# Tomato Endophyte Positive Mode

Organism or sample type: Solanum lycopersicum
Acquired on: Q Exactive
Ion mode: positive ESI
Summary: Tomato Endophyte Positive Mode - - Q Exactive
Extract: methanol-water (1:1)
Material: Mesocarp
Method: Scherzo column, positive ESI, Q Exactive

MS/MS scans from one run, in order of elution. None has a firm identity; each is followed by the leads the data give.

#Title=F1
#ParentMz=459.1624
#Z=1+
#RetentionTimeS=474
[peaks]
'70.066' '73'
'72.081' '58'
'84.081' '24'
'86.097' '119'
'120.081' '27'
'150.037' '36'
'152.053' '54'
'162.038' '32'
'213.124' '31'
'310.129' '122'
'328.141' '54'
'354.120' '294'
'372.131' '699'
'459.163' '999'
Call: Ion formula probably C19H28N3O8S+. What was isolated is the M+1 isotope of that ion.

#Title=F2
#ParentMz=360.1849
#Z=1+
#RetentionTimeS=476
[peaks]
'72.081' '295' <C4H10N+>
'86.097' '579' <C5H12N+>
'105.070' '241' <C8H9+>
'119.086' '222' <C9H11+>
'131.086' '300' <C10H11+>
'143.086' '999' <C11H11+>
'145.101' '358' <C11H13+>
'157.102' '589' <C12H13+>
'175.149' '262' <C13H19+ loss of C4H11NO5S>
'183.117' '270' <C14H15+ loss of C3H15NO5S>
'185.133' '995' <C14H17+ loss of C3H13NO5S>
'203.144' '966' <C14H19O+ loss of C3H11NO4S>
'217.105' '227' <C14H17S+ loss of C3H13NO5>
'221.154' '239' <C14H21O2+ loss of C3H9NO3S>
Call: Ion formula probably C17H30NO5S+.

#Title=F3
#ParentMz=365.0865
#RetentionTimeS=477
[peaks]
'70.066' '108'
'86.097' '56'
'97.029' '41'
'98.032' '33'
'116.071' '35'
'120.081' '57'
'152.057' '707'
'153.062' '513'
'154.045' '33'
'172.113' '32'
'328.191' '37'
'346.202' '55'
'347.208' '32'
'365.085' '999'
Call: Low-mass fragments fit 120.081 C8H10N+, 97.029 C5H5O2+, 86.097 C5H12N+, 70.066 C4H8N+. Often a marker: 70.066 (proline immonium); isomers are possible. No confident formula. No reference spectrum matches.

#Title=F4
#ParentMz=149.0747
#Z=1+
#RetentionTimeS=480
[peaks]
'72.045' '401' <C3H6NO+ loss of C2H7NS>
'78.038' '602' <C2H8NS+ loss of C3H5NO>
'91.054' '206'
'93.070' '164'
'102.037' '999' <C4H8NS+ loss of CH5NO>
'105.034' '420'
'105.070' '144'
'120.048' '85' <C4H10NOS+ loss of CH3N>
'121.065' '145'
'121.101' '215'
'131.064' '236' <C5H11N2S+ loss of H2O>
'131.086' '126'
'132.048' '452' <C5H10NOS+ loss of NH3>
'149.074' '351' <C5H13N2OS+ (precursor)>
Call: Likely 3-amino-N-(2-sulfanylethyl)propanamide, NCCC(=O)NCCS (C5H12N2OS, [M+H]+).
Candidates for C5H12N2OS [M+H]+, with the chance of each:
- 3-amino-N-(2-sulfanylethyl)propanamide, NCCC(=O)NCCS: 0.73
- S-(2-aminoethyl) 3-aminopropanethioate, NCCSC(=O)CCN: 0.05
- none of these: 0.22

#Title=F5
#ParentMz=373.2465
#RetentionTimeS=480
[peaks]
'70.066' '56' <C4H8N+>
'72.081' '63' <C4H10N+>
'83.061' '85' <C4H7N2+>
'84.045' '101' <C4H6NO+>
'84.081' '45' <C5H10N+>
'86.097' '999' <C5H12N+>
'129.103' '51' <C6H13N2O+>
'131.118' '84' <C6H15N2O+>
'132.102' '129' <C6H14NO2+>
'196.145' '110' <C10H18N3O+ loss of C7H15NO4>
'197.129' '93' <C10H17N2O2+ loss of C7H16N2O3>
'225.124' '54' <C11H17N2O3+ loss of C6H16N2O2>
'242.150' '215' <C11H20N3O3+ loss of C6H13NO2>
'355.235' '46' <C17H31N4O4+ loss of H2O>
Call: Tentatively Gln-Leu-Ile, CCC(C)C(NC(=O)C(CC(C)C)NC(=O)C(N)CCC(N)=O)C(=O)O or a related isomer (C17H32N4O5, [M+H]+).

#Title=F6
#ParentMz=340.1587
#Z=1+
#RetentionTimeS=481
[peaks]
'81.034' '223' <C5H5O+>
'83.086' '296' <C6H11+>
'86.006' '506' <C3H4NS+>
'88.039' '234' <C3H6NO2+>
'91.054' '183' <C7H7+>
'105.070' '187' <C8H9+>
'123.026' '145' <C7H7S+>
'132.012' '999' <C4H6NO2S+>
'133.101' '235' <C10H13+>
'150.038' '138' <C8H8NS+ loss of C9H18O4>
'151.112' '537' <C10H15O+ loss of C7H11NO3S>
'304.136' '134' <C17H22NO2S+ loss of 2 H2O>
'322.147' '596' <C17H24NO3S+ loss of H2O>
'340.158' '514' <C17H26NO4S+ (precursor)>
Call: Ion formula probably C17H26NO4S+.

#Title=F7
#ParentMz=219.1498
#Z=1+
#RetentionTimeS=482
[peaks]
'72.081' '125' <C4H10N+ loss of C9H9NO>
'103.054' '128' <C8H7+ loss of C5H12N2O>
'131.049' '999' <C9H7O+ loss of C4H12N2>
'202.123' '457' <C13H16NO+ loss of NH3>
'219.150' '141' <C13H19N2O+ (precursor)>
Call: [M+H]+ of C13H18N2O; best candidate, uncertain: Cinnamoyl putrescin, NCCCCNC(=O)C=Cc1ccccc1. Class: Cinnamic acids and derivatives.
Candidates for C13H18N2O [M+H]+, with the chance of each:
- Cinnamoyl putrescin, NCCCCNC(=O)C=Cc1ccccc1: 0.67
- none of these: 0.33

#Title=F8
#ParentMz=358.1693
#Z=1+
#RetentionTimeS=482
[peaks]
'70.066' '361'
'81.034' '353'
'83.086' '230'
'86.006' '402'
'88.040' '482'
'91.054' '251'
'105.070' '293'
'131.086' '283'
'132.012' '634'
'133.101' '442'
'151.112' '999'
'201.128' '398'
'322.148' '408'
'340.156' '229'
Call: Mass differences fit 2 H2O to 322.148. Formula candidates: C17H28NO5S+ (96% of fragment height). Under C17H28NO5S+: fragment formulas: 322.148 C17H24NO3S+, 201.128 C14H17O+, 151.112 C10H15O+, 133.101 C10H13+, 132.012 C4H6NO2S+, 131.086 C10H11+, 105.070 C8H9+, 91.054 C7H7+, 88.040 C3H6NO2+, 86.006 C3H4NS+, 83.086 C6H11+, 81.034 C5H5O+, 70.066 C4H8N+. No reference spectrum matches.

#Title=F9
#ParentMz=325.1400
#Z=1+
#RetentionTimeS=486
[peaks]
'71.050' '42' <C4H7O+>
'81.034' '144' <C5H5O+>
'85.029' '52' <C4H5O2+>
'97.029' '711' <C5H5O2+>
'99.044' '67' <C5H7O2+>
'113.035' '39'
'135.081' '29'
'147.092' '41' <C9H11N2+ loss of C6H10O6>
'163.039' '168' <C9H7O3+ loss of C6H14N2O3>
'173.072' '68' <C10H9N2O+ loss of C5H12O5>
'175.087' '57' <C10H11N2O+ loss of C5H10O5>
'191.082' '999' <C10H11N2O2+ loss of C5H10O4>
'307.129' '289' <C15H19N2O5+ loss of H2O>
'325.140' '177' <C15H21N2O6+ (precursor)>
Call: Likely Quinoxalinedione + 2Methyl +, Cc1cc2[nH]c(=O)c(=O)n(CC(O)C(O)C(O)CO)c2cc1C (C15H20N2O6, [M+H]+). Class: Diazanaphthalenes.
Candidates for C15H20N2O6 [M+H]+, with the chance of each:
- Quinoxalinedione + 2Methyl +, Cc1cc2[nH]c(=O)c(=O)n(CC(O)C(O)C(O)CO)c2cc1C: 0.78
- none of these: 0.22

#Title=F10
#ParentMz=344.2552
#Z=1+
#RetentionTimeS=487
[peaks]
'72.081' '386' <C4H10N+>
'86.097' '999' <C5H12N+>
'132.102' '24'
'134.007' '23'
'147.044' '40' <C9H7O2+ loss of C8H27N3O2>
'149.060' '45' <C9H9O2+ loss of C8H25N3O2>
'185.165' '512' <C10H21N2O+ loss of C7H13NO3>
'205.123' '24'
'213.160' '218' <C11H21N2O2+ loss of C6H13NO2>
'231.171' '61' <C11H23N2O3+ loss of C6H11NO>
Call: Tentatively Val-Leu-Ile, CCC(C)C(NC(=O)C(CC(C)C)NC(=O)C(N)C(C)C)C(=O)O or a related isomer (C17H33N3O4, [M+H]+). Class: Polypeptides.
Candidates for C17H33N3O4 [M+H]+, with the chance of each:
- Val-Ile-Ile, CCC(C)C(NC(=O)C(NC(=O)C(N)C(C)C)C(C)CC)C(=O)O: 0.06
- Val-Ile-Leu, CCC(C)C(NC(=O)C(N)C(C)C)C(=O)NC(CC(C)C)C(=O)O: 0.04
- Val-Leu-Ile, CCC(C)C(NC(=O)C(CC(C)C)NC(=O)C(N)C(C)C)C(=O)O: 0.03
- none of these: 0.87

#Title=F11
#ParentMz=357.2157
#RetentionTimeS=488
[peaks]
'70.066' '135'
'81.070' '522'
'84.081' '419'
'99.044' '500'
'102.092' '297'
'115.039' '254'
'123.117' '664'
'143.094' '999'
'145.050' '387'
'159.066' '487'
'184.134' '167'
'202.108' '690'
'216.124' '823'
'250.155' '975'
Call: Low-mass fragments fit 123.117 C9H15+, 115.039 C5H7O3+, 102.092 C5H12NO+, 99.044 C5H7O2+, 84.081 C5H10N+, 81.070 C6H9+, 70.066 C4H8N+. Often a marker: 84.081 (lysine or pipecolate immonium); isomers are possible. No confident formula. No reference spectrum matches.

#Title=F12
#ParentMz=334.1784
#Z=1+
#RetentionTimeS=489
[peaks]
'80.027' '27'
'81.070' '80' <C6H9+>
'115.039' '37'
'120.058' '999' <C5H11ClN+>
'123.117' '135' <C9H15+>
'146.074' '30'
'334.178' '136' <C16H29ClNO4+ (precursor)>
Call: Ion C16H29ClNO4+, likely [M+H]+ of C16H28ClNO4; structure open.
Candidates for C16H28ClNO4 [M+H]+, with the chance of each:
- CC1(C)CC(OC(=O)CCCC(=O)O)CC(C)(C)N1CCCl (in silico): 0.14
- none of these: 0.86

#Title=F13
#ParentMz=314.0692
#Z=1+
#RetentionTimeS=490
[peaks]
'88.039' '183' <C3H6NO2+>
'95.013' '207' <C5H3O2+>
'120.081' '999' <C8H10N+ loss of C5H6O6S>
'121.084' '509'
'137.006' '199' <C7H5OS+ loss of C6H11NO5>
'151.022' '508' <C8H7OS+ loss of C5H9NO5>
'186.022' '299' <C7H8NO3S+ loss of C6H8O3>
'190.033' '217' <C10H8NOS+ loss of C3H8O5>
'197.027' '291' <C9H9O3S+ loss of C4H7NO3>
'204.048' '280' <C11H10NOS+ loss of C2H6O5>
'217.074' '184' <C12H11NO3+•>
'232.043' '211' <C12H10NO2S+ loss of CH6O4>
'250.054' '709' <C12H12NO3S+ loss of CH2O2 + H2O>
'314.069' '661' <C13H16NO6S+ (precursor)>
Call: Ion C13H16NO6S+, likely [M+H]+ of C13H15NO6S; structure open.

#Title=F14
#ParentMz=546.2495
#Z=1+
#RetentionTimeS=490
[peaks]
'119.086' '222' <C9H11+>
'143.086' '835' <C11H11+>
'145.061' '252' <C5H9N2O3+>
'145.102' '309' <C11H13+>
'157.102' '501' <C12H13+>
'175.148' '271' <C13H19+>
'179.049' '330'
'183.117' '320' <C14H15+>
'185.133' '999' <C14H17+>
'203.144' '656' <C14H19O+>
'217.105' '421' <C14H17S+>
'363.175' '389' <C19H27N2O3S+ loss of C5H13NO6>
'399.196' '263' <C19H31N2O5S+ loss of C5H9NO4>
'528.239' '293' <C24H38N3O8S+ loss of H2O>
Call: Ion C24H40N3O9S+, likely [M+H]+ of C24H39N3O9S; structure open.

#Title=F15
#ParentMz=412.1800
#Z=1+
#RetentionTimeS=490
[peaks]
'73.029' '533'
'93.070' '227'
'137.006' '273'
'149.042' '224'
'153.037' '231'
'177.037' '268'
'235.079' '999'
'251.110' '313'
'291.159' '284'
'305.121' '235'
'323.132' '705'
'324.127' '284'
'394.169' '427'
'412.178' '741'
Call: Mass differences fit H2O to 394.169. Formula candidates: C20H30NO6S+ (100% of fragment height). Top candidate: [M+H]+ of C20H29NO6S. Under C20H30NO6S+: fragment formulas: 394.169 C20H28NO5S+, 324.127 C16H22NO4S+, 323.132 C17H23O4S+, 305.121 C17H21O3S+, 291.159 C17H23O4+, 251.110 C14H19O2S+, 235.079 C13H15O2S+, 177.037 C10H9OS+, 153.037 C8H9OS+, 149.042 C9H9S+, 137.006 C7H5OS+, 93.070 C7H9+, 73.029 C3H5O2+. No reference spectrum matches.

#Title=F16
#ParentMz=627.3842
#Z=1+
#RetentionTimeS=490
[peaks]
'70.066' '334' <C4H8N+>
'72.081' '34'
'84.081' '42' <C5H10N+>
'86.097' '999' <C5H12N+>
'112.087' '40' <C5H10N3+>
'115.087' '53' <C5H11N2O+>
'140.082' '68' <C6H10N3O+>
'158.093' '51' <C6H12N3O2+>
'175.119' '93' <C6H15N4O2+>
'225.124' '144' <C11H17N2O3+>
'243.134' '38'
'255.146' '147'
'272.172' '88' <C11H22N5O3+>
'627.384' '906' <C28H51N8O8+ (precursor)>
Call: Ion formula probably C28H51N8O8+.

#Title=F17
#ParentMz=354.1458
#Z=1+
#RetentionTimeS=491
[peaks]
'130.065' '765' <C9H8N+>
'134.060' '268' <C8H8NO+>
'150.055' '999' <C8H8NO2+>
'152.071' '787' <C8H10NO2+>
'163.087' '435' <C9H11N2O+ loss of C10H9NO3>
'225.088' '409' <C10H13N2O4+ loss of C9H7N>
'249.103' '249' <C16H13N2O+ loss of C3H7NO3>
'267.113' '169' <C16H15N2O2+ loss of C3H5NO2>
'275.118' '366' <C18H15N2O+ loss of CH5NO3>
'281.129' '584' <C17H17N2O2+ loss of C2H3NO2>
'292.145' '258' <C18H18N3O+ loss of CH2O3>
'293.129' '283' <C18H17N2O2+ loss of CH3NO2>
'310.155' '300' <C18H20N3O2+ loss of CO2>
'354.144' '319' <C19H20N3O4+ (precursor)>
Call: Ion C19H20N3O4+, likely [M+H]+ of C19H19N3O4; structure open.
Candidates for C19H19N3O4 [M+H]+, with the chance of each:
- Cc1ncc(CO)c(C2NC(C(=O)O)Cc3c2[nH]c2ccccc32)c1O: 0.46
- Cc1ncc(CO)c(C=NC(Cc2c[nH]c3ccccc23)C(=O)O)c1O: 0.09
- O=C(O)C1=CC(=CC=NC(Cc2c[nH]c3ccccc23)C(=O)O)CCN1: 0.03
- none of these: 0.42

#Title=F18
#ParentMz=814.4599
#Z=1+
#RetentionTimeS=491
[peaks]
'70.066' '209' <C4H8N+>
'85.029' '230' <C4H5O2+>
'91.039' '130' <C3H7O3+>
'97.029' '154' <C5H5O2+>
'121.065' '248' <C8H9O+>
'147.117' '224' <C11H15+>
'159.117' '148' <C12H15+>
'161.133' '451' <C12H17+>
'255.211' '621' <C19H27+>
'574.375' '304' <C33H52NO7+>
'592.385' '284' <C33H54NO8+>
'634.397' '119' <C35H56NO9+ loss of C6H12O6>
'754.439' '999' <C39H64NO13+ loss of C2H4O2>
'814.460' '770' <C41H68NO15+ (precursor)>
Call: Ion C41H68NO15+, likely [M+H]+ of C41H67NO15; structure open. Class: Steroids and steroid derivatives.

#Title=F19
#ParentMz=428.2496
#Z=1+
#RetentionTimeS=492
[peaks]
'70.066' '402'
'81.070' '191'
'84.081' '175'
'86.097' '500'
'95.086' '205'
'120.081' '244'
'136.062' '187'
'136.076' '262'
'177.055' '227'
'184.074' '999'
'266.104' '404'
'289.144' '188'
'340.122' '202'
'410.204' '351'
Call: Low-mass fragments fit 136.076 C8H10NO+, 120.081 C8H10N+, 95.086 C7H11+, 86.097 C5H12N+, 84.081 C5H10N+, 81.070 C6H9+, 70.066 C4H8N+. Often a marker: 136.076 (tyrosine immonium), 120.081 (phenylalanine immonium), 84.081 (lysine or pipecolate immonium); isomers are possible. No confident formula. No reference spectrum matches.

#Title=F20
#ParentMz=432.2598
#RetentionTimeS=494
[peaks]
'84.081' '130'
'95.086' '60' <C7H11+>
'107.086' '42' <C8H11+>
'112.076' '44'
'147.117' '72' <C11H15+>
'149.096' '53' <C10H13O+>
'159.117' '46' <C12H15+>
'161.133' '345' <C12H17+>
'163.112' '40'
'207.138' '68' <C13H19O2+>
'255.211' '184' <C19H27+ loss of C2H11NO8>
'273.221' '400' <C19H29O+ loss of C2H9NO7>
'414.338' '999'
'415.322' '52'
Call: Ion C21H38NO8+, likely [M+NH4]+ of C21H34O8; structure open. A better scan would help confirm this.

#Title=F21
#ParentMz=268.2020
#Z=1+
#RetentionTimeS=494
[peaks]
'81.045' '461' <C4H5N2+ loss of C10H21NO2>
'95.061' '143' <C5H7N2+ loss of C9H19NO2>
'107.061' '224' <C6H7N2+ loss of C8H19NO2>
'109.101' '33'
'124.087' '283' <C6H10N3+ loss of C8H16O2>
'125.071' '399' <C6H9N2O+ loss of C8H17NO>
'136.062' '27'
'142.098' '212' <C6H12N3O+ loss of C8H14O>
'250.192' '999' <C14H24N3O+ loss of H2O>
'268.202' '485' <C14H26N3O2+ (precursor)>
Call: [M+H]+ of C14H25N3O2; best candidate, uncertain: CCCCCCCC(=O)NC(CO)Cc1cnc[nH]1.
Candidates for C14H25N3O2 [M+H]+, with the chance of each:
- CCCCCCCC(=O)NC(CO)Cc1cnc[nH]1: 0.64
- none of these: 0.36

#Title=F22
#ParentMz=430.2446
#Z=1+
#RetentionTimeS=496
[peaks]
'81.070' '151' <C6H9+>
'84.081' '118' <C5H10N+ tetrahydropyridinium (piperidine type)>
'99.044' '180' <C5H7O2+>
'102.092' '129' <C5H12NO+>
'115.039' '195' <C5H7O3+>
'123.117' '268' <C9H15+>
'159.066' '386' <C7H11O4+>
'161.133' '52' <C12H17+>
'216.070' '51'
'216.124' '999' <C10H18NO4+>
'242.139' '41' <C12H20NO4+ loss of C9H16O4>
'273.222' '84' <C19H29O+ loss of C2H7NO7>
'412.322' '50'
'430.244' '318' <C21H36NO8+ (precursor)>
Call: Likely COC(=O)CCC(=O)OCCN1C(C)(C)CC(OC(=O)CCC(=O)OC)CC1(C)C (C21H35NO8, [M+H]+). Class: Carboxylic acids and derivatives.
Candidates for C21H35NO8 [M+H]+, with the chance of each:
- COC(=O)CCC(=O)OCCN1C(C)(C)CC(OC(=O)CCC(=O)OC)CC1(C)C: 0.76
- none of these: 0.24

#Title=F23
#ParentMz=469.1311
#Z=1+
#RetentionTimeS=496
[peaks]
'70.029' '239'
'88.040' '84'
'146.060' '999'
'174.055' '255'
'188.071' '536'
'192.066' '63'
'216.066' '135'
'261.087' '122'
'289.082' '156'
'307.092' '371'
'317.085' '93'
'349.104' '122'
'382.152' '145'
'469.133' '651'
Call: Ion formula probably C19H26NaO12+. This ion alone may not settle the call. Much of the strong signal is not assigned to this ion.

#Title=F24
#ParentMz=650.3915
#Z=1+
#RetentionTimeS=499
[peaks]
'70.066' '138' <C4H8N+>
'85.029' '94' <C4H5O2+>
'97.029' '116' <C5H5O2+>
'100.076' '93' <C5H10NO+>
'121.065' '173' <C8H9O+>
'147.117' '100' <C11H15+>
'157.102' '199' <C12H13+>
'159.117' '84' <C12H15+>
'253.195' '286' <C19H25+>
'543.333' '114' <C32H47O7+ loss of C3H9NO3>
'572.359' '193' <C33H50NO7+ loss of C2H6O3>
'590.370' '999' <C33H52NO8+ loss of C2H4O2>
'632.381' '96' <C35H54NO9+ loss of H2O>
'650.391' '639' <C35H56NO10+ (precursor)>
Call: Ion C35H56NO10+, likely [M+H]+ of C35H55NO10; structure open.

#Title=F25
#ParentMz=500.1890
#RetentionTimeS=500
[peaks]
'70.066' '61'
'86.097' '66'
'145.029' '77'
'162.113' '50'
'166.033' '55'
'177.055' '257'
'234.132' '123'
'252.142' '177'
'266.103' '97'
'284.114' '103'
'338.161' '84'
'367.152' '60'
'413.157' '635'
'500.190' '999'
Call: Low-mass fragments fit 162.113 C7H16NO3+, 86.097 C5H12N+, 70.066 C4H8N+. Formula candidates: C22H34N3O6S2+ (100% of fragment height). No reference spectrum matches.

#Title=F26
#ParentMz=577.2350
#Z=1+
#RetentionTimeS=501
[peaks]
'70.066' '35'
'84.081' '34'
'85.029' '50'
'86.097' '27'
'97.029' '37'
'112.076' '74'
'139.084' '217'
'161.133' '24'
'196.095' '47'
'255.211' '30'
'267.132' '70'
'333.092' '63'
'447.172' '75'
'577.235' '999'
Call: Low-mass fragments fit 161.133 C12H17+, 112.076 C6H10NO+, 97.029 C5H5O2+, 86.097 C5H12N+, 85.029 C4H5O2+, 84.081 C5H10N+, 70.066 C4H8N+. Often a marker: 84.081 (lysine or pipecolate immonium), 70.066 (proline immonium); isomers are possible. No confident formula. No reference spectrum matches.

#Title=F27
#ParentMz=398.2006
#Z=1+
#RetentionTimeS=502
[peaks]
'79.055' '264' <C6H7+>
'81.070' '384' <C6H9+>
'83.086' '509' <C6H11+>
'91.054' '369' <C7H7+>
'95.086' '314' <C7H11+>
'105.070' '269' <C8H9+>
'129.070' '300' <C10H9+>
'131.086' '272' <C10H11+>
'191.053' '301' <C11H11OS+>
'204.085' '363' <C12H14NS+ loss of C8H18O5>
'236.074' '275' <C12H14NO2S+ loss of C8H18O3>
'250.090' '647' <C13H16NO2S+ loss of C7H16O3>
'362.179' '999' <C20H28NO3S+ loss of 2 H2O>
'380.192' '687' <C20H30NO4S+ loss of H2O>
Call: Ion formula probably C20H32NO5S+.

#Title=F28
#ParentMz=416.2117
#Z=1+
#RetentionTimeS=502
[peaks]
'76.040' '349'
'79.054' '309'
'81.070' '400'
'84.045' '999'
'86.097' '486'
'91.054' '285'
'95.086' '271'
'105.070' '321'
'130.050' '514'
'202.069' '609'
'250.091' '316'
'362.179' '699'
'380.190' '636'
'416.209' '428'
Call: Mass differences fit 2 H2O to 380.190, 3 H2O to 362.179. Low-mass fragments fit 130.050 C5H8NO3+, 105.070 C8H9+, 95.086 C7H11+, 91.054 C7H7+, 86.097 C5H12N+, 84.045 C4H6NO+, 81.070 C6H9+, 79.054 C6H7+, 76.040 C2H6NO2+. Often a marker: 91.054 (benzyl or tropylium), 86.097 (leucine or isoleucine immonium), 84.045 (glutamate or glutamine fragment); isomers are possible. Formula candidates: C20H34NO6S+ (95% of fragment height). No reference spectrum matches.

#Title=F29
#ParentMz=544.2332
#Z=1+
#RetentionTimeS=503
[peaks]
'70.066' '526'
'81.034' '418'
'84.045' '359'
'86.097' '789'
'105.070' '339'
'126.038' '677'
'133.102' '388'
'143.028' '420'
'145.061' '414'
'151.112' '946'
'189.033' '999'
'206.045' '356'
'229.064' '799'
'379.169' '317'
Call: Low-mass fragments fit 151.112 C10H15O+, 145.061 C5H9N2O3+, 133.102 C10H13+, 105.070 C8H9+, 86.097 C5H12N+, 84.045 C4H6NO+, 81.034 C5H5O+, 70.066 C4H8N+. Often a marker: 86.097 (leucine or isoleucine immonium), 84.045 (glutamate or glutamine fragment), 70.066 (proline immonium); isomers are possible. No confident formula. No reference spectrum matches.
